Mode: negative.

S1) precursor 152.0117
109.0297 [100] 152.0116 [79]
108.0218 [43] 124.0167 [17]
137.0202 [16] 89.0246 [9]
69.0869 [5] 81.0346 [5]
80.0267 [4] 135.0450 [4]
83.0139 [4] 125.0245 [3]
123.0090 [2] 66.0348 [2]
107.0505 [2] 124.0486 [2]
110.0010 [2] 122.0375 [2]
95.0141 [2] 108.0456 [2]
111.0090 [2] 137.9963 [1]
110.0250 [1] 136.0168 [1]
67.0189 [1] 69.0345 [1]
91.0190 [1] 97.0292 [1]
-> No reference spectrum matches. Formula: undetermined. Losses from the precursor: CO to 124.0167, CO2 to 108.0218. Small ions: 89.0246 C3H5O3-. Collision energy 27.5.

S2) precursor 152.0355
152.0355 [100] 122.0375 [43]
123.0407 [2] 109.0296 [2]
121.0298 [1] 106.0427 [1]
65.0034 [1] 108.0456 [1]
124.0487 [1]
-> C7H6NO3-; most likely C7H7NO3 as [M-H]-. No structure assigned. Collision energy 27.5.

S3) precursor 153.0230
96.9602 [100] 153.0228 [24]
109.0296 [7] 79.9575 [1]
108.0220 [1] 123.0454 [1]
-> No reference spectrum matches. Candidate ion formulas, none certain: C4H9O4S- (70% of fragment height). Losses from the precursor: C4H8 to 96.9602. Collision energy 27.5.

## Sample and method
Source given for the study: Scutellaria barbata
Mass spectrometer: Q Exactive
Study: Reference metabolome of Scutellaria barbata, several tissues, redundant spectra removed
